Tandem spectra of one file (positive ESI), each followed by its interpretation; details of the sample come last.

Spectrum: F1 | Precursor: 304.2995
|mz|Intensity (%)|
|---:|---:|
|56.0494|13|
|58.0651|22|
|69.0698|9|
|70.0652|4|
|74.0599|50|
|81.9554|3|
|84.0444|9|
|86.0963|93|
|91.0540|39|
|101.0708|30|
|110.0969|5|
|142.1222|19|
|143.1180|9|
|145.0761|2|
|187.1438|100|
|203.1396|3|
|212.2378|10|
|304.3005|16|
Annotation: Ion formula C21H38N+; adduct and structure open. Much of the strong signal is not assigned to this ion. The spectrum may be mixed. Elutes at 399 s. Collision energy 50.

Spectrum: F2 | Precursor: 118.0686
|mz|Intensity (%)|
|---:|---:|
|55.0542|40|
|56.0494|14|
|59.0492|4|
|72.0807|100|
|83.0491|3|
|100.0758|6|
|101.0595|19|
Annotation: Tentative composition C5H12NS+. Confidence 0.61. The spectrum may be mixed. Elutes at 400 s. Collision energy 50.
Assigned peaks: m/z 55.0542 C4H7+ loss of CH5NS; m/z 56.0494 C3H6N+ loss of C2H6S; m/z 72.0807 C4H10N+ loss of CH2S

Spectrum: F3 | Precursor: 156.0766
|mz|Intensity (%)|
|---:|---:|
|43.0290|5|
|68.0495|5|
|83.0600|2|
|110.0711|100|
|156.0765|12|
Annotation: Likely formula C6H9N3O2 ([M+H]+, ion C6H10N3O2+). Confidence 0.85. Elutes at 401 s. Collision energy 50.
Assigned peaks: m/z 68.0495 C4H6N+ loss of C2H4N2O2; m/z 110.0711 C5H8N3+ loss of CH2O2; m/z 156.0765 precursor
Structure candidates for C6H9N3O2 [M+H]+, most likely first: histidine, NC(Cc1c[nH]cn1)C(=O)O: 0.37; not listed: 0.63

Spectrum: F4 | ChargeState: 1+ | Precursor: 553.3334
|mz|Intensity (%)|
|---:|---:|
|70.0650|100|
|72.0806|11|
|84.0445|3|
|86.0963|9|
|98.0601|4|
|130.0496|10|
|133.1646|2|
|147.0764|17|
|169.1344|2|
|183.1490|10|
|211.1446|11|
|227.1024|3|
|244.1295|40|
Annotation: [M+H]+ of C26H44N6O7; a weak lead is CC(C)CC(N)C(=O)N1CCCC1C(=O)NC(C(=O)N1CCCC1C(=O)NC(CCC(N)=O)C(=O)O)C(C)C or something close to it. Confidence 0.54. Elutes at 402 s. Collision energy 50.
Assigned peaks: m/z 70.0650 C4H8N+; m/z 72.0806 C4H10N+; m/z 86.0963 C5H12N+; m/z 98.0601 C5H8NO+; m/z 130.0496 C5H8NO3+; m/z 147.0764 C5H11N2O3+; m/z 183.1490 C10H19N2O+; m/z 211.1446 C11H19N2O2+; m/z 244.1295 C10H18N3O4+
Structure candidates for C26H44N6O7 [M+H]+, most likely first: CC(C)CC(N)C(=O)N1CCCC1C(=O)NC(C(=O)N1CCCC1C(=O)NC(CCC(N)=O)C(=O)O)C(C)C: 0.54; not listed: 0.46

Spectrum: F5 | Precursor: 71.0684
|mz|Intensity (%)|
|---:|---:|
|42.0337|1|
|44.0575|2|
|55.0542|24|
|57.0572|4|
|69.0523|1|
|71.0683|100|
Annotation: Ion formula C4H8N+; adduct and structure open. What was isolated is the M+1 isotope of that ion. Elutes at 402 s. Collision energy 50.

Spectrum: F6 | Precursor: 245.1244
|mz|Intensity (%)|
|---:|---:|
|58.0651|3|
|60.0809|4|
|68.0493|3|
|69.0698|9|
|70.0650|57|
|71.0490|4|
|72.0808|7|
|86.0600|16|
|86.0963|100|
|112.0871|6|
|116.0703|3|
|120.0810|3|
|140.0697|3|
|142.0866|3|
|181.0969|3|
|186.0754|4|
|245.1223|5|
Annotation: Likely formula C9H16N4O4 ([M+H]+, ion C9H17N4O4+). Confidence 0.80. The spectrum may be mixed. Elutes at 402 s. Collision energy 50.
Assigned peaks: m/z 69.0698 C5H9+; m/z 70.0650 C4H8N+; m/z 72.0808 C4H10N+; m/z 86.0600 C4H8NO+; m/z 86.0963 C5H12N+; m/z 112.0871 C5H10N3+; m/z 186.0754 C8H12NO4+ loss of CH5N3; m/z 245.1223 precursor

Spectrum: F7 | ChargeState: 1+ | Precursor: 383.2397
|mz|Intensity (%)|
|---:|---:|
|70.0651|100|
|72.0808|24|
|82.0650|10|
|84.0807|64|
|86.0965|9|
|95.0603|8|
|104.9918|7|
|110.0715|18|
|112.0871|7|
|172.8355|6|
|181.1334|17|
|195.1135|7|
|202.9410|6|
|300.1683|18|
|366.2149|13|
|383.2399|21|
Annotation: Likely formula C17H30N6O4 ([M+H]+, ion C17H31N6O4+). Confidence 0.83. The spectrum may be mixed. Elutes at 403 s. Collision energy 50.
Assigned peaks: m/z 70.0651 C4H8N+; m/z 72.0808 C4H10N+; m/z 82.0650 C5H8N+; m/z 84.0807 C5H10N+; m/z 86.0965 C5H12N+; m/z 95.0603 C5H7N2+; m/z 110.0715 C5H8N3+; m/z 112.0871 C5H10N3+; m/z 181.1334 C10H17N2O+; m/z 195.1135 C10H15N2O2+; m/z 300.1683 C15H20N6O+•; m/z 383.2399 precursor

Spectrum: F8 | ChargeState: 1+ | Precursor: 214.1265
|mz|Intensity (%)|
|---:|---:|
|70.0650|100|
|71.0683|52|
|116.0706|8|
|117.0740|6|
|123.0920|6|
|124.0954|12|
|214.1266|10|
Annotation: [M+H]+ of C10H16N2O3; a weak lead is Pro-Pro, O=C(O)C1CCCN1C(=O)C1CCCN1 or something close to it. Class: Carboxylic acids and derivatives. What was isolated is the M+1 isotope of that ion. Confidence 0.53. Elutes at 404 s. Collision energy 50.

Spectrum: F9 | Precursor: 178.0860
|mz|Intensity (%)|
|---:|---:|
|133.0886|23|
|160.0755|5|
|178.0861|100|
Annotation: Likely formula C10H11NO2 ([M+H]+, ion C10H12NO2+). Confidence 0.90. Elutes at 404 s. Collision energy 50.
Assigned peaks: m/z 160.0755 C10H10NO+ loss of H2O; m/z 178.0861 precursor
Structure candidates for C10H11NO2 [M+H]+, most likely first: 2-(5-cyclopropyl-3-pyridinyl)acetic acid, O=C(O)Cc1cncc(C2CC2)c1: 0.15; not listed: 0.85

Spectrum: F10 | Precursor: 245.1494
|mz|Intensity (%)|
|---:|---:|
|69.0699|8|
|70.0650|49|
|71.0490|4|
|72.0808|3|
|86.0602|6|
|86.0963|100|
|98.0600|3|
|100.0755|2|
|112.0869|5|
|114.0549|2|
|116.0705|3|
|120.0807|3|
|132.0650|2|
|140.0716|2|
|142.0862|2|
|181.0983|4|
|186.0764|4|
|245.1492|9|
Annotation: Likely formula C11H20N2O4 ([M+H]+, ion C11H21N2O4+). Confidence 0.86. The spectrum may be mixed. Elutes at 404 s. Collision energy 50.
Assigned peaks: m/z 69.0699 C5H9+; m/z 70.0650 C4H8N+; m/z 71.0490 C4H7O+; m/z 86.0602 C4H8NO+; m/z 86.0963 C5H12N+; m/z 186.0764 C8H12NO4+ loss of C3H9N; m/z 245.1492 precursor

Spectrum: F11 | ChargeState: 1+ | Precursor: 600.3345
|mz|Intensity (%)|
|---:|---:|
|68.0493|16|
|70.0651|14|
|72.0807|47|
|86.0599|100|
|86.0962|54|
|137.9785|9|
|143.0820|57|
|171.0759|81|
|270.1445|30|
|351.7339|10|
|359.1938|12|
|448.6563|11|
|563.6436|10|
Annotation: Likely formula C26H45N7O9 ([M+H]+, ion C26H46N7O9+). Confidence 0.89. Elutes at 405 s. Collision energy 50.
Assigned peaks: m/z 68.0493 C4H6N+; m/z 70.0651 C4H8N+; m/z 72.0807 C4H10N+; m/z 86.0599 C4H8NO+; m/z 86.0962 C5H12N+; m/z 143.0820 C6H11N2O2+; m/z 171.0759 C7H11N2O3+; m/z 270.1445 C12H20N3O4+; m/z 359.1938 C17H29NO7+•

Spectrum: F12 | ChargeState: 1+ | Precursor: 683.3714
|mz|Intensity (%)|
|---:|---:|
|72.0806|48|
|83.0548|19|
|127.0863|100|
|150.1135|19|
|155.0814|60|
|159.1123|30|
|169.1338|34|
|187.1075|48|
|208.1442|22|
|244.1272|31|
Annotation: By mass alone: 169.1338 C9H17N2O+, 159.1123 C7H15N2O2+, 155.0814 C7H11N2O2+, 127.0863 C6H11N2O+, 72.0806 C4H10N+. Elutes at 405 s. Collision energy 50.

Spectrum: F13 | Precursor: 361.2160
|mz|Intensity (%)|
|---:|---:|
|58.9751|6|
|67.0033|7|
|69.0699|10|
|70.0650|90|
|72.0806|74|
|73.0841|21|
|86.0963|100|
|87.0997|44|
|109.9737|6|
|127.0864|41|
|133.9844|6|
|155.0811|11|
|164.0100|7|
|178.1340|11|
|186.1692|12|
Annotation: Likely formula C16H29N3O6 ([M+H]+, ion C16H30N3O6+). What was isolated is the M+1 isotope of that ion. Confidence 0.92. Elutes at 405 s. Collision energy 50.

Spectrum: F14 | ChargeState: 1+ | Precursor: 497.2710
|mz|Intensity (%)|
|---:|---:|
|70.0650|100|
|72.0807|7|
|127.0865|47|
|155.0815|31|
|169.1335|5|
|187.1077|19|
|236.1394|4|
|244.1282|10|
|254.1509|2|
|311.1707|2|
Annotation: [M+H]+ of C22H36N6O7; a weak lead is CC(NC(=O)C1CCCN1C(=O)CNC(=O)C(NC(=O)C1CCCN1C(=O)CN)C(C)C)C(=O)O or something close to it. Class: Polypeptides. Confidence 0.55. Elutes at 406 s. Collision energy 50.
Assigned peaks: m/z 70.0650 C4H8N+; m/z 72.0807 C4H10N+; m/z 127.0865 C6H11N2O+; m/z 155.0815 C7H11N2O2+; m/z 169.1335 C9H17N2O+; m/z 187.1077 C8H15N2O3+; m/z 236.1394 C12H18N3O2+; m/z 244.1282 C10H18N3O4+
Structure candidates for C22H36N6O7 [M+H]+, most likely first: CC(NC(=O)C1CCCN1C(=O)CNC(=O)C(NC(=O)C1CCCN1C(=O)CN)C(C)C)C(=O)O: 0.55; not listed: 0.45

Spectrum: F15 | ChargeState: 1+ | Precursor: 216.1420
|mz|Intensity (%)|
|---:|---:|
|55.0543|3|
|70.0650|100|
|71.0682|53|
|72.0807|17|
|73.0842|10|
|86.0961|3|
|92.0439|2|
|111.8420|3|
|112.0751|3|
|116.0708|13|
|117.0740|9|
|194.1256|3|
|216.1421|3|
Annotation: Likely formula C10H18N2O3 ([M+H]+, ion C10H19N2O3+). Class: Carboxylic acids and derivatives. What was isolated is the M+1 isotope of that ion. Confidence 0.93. Elutes at 406 s. Collision energy 50.

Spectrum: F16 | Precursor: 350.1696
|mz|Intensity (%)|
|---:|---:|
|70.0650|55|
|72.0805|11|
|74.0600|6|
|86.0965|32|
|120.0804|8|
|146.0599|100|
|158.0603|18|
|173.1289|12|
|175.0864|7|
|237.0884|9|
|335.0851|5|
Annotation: Tentative composition C17H24N3O5+. Confidence 0.53. Elutes at 406 s. Collision energy 50.
Assigned peaks: m/z 70.0650 C4H8N+; m/z 72.0805 C4H10N+; m/z 74.0600 C3H8NO+; m/z 86.0965 C5H12N+; m/z 120.0804 C8H10N+; m/z 146.0599 C9H8NO+; m/z 158.0603 C10H8NO+; m/z 173.1289 C8H17N2O2+; m/z 175.0864 C10H11N2O+

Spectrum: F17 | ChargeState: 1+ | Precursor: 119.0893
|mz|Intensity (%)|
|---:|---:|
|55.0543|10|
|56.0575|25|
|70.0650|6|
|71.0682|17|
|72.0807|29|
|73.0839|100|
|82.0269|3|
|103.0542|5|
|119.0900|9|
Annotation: Ion formula C5H12NO2+; adduct and structure open. What was isolated is the M+1 isotope of that ion. Elutes at 407 s. Collision energy 50.

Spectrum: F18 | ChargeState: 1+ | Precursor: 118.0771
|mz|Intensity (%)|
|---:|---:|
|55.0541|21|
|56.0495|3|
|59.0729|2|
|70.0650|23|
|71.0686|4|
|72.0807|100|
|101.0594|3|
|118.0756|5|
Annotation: By mass alone: 55.0541 C4H7+. The spectrum may be mixed. Elutes at 407 s. Collision energy 50.

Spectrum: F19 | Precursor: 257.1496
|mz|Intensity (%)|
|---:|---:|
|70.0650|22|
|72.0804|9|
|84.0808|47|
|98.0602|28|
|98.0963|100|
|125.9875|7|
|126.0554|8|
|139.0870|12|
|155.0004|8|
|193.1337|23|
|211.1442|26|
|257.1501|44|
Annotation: Likely formula C12H20N2O4 ([M+H]+, ion C12H21N2O4+). Class: Carboxylic acids and derivatives. Confidence 0.73. Elutes at 407 s. Collision energy 50.
Assigned peaks: m/z 70.0650 C4H8N+; m/z 72.0804 C4H10N+; m/z 84.0808 C5H10N+; m/z 98.0602 C5H8NO+; m/z 98.0963 C6H12N+; m/z 126.0554 C6H8NO2+; m/z 139.0870 C7H11N2O+; m/z 193.1337 C11H17N2O+ loss of CH2O2 + H2O; m/z 211.1442 C11H19N2O2+ loss of CH2O2; m/z 257.1501 precursor
Structure candidates for C12H20N2O4 [M+H]+, most likely first: CCC(C)C(NC(=O)CN1CCCC1=O)C(=O)O: 0.10; CC(C)CC(NC(=O)C1CCCN1C=O)C(=O)O (in silico): 0.06; CCC(C)C(NC(=O)C1CCCN1C=O)C(=O)O (in silico): 0.05; CC(C)CC(NC(=O)CN1CCCC1=O)C(=O)O: 0.03; not listed: 0.76

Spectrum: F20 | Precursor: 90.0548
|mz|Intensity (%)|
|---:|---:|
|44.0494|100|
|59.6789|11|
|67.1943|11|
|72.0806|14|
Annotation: Tentatively Alanine, CC(N)C(=O)O (C3H7NO2, [M+H]+). Class: Carboxylic acids and derivatives. Confidence 0.51. Elutes at 407 s. Collision energy 50.
Assigned peaks: m/z 44.0494 C2H6N+ loss of CH2O2
Structure candidates for C3H7NO2 [M+H]+, most likely first: Alanine, CC(N)C(=O)O: 0.51; Sarcosine, CNCC(=O)O: 0.13; not listed: 0.36

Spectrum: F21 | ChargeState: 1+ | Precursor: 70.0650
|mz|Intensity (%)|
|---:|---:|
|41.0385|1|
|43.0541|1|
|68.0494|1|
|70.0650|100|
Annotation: Ion formula C4H8N+; adduct and structure open. Confidence 0.99. Elutes at 407 s. Collision energy 50.
Assigned peaks: m/z 41.0385 C3H5+ loss of CH3N; m/z 43.0541 C3H7+ loss of HCN; m/z 70.0650 precursor

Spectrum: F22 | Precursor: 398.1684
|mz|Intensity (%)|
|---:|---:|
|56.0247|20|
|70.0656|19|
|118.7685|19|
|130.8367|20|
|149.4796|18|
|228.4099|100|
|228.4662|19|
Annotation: Ion formula C16H29KN3O6+; adduct and structure open. This ion alone may not settle the call. Much of the strong signal is not assigned to this ion. Elutes at 408 s. Collision energy 50.

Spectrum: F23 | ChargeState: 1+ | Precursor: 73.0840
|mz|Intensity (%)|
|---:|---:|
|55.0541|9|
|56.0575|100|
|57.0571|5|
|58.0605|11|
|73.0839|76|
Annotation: Ion formula C4H10N+; adduct and structure open. What was isolated is the M+1 isotope of that ion. Elutes at 409 s. Collision energy 50.

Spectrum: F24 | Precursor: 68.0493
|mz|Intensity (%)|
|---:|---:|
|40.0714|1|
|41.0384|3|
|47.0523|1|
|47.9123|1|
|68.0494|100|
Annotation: Ion formula C4H6N+; adduct and structure open. Confidence 0.96. Elutes at 410 s. Collision energy 50.
Assigned peaks: m/z 41.0384 C3H5+ loss of HCN; m/z 68.0494 precursor

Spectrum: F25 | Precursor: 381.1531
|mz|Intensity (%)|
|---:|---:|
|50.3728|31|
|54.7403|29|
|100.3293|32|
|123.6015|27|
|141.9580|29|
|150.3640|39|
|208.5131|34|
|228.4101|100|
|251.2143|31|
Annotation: Ion formula C15H26KN4O5+; adduct and structure open. This ion alone may not settle the call. Much of the strong signal is not assigned to this ion. Elutes at 410 s. Collision energy 50.

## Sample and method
Organism or sample type: Escherichia coli
Acquired on: Thermo Orbitrap Exploris 240
Sample metadata: strain: clinical isolate; treatment: untreated growth control; time: 2 h; material: culture supernatant; timepoint: 2h; sample source: E coli bacteria medium supernatant
Title: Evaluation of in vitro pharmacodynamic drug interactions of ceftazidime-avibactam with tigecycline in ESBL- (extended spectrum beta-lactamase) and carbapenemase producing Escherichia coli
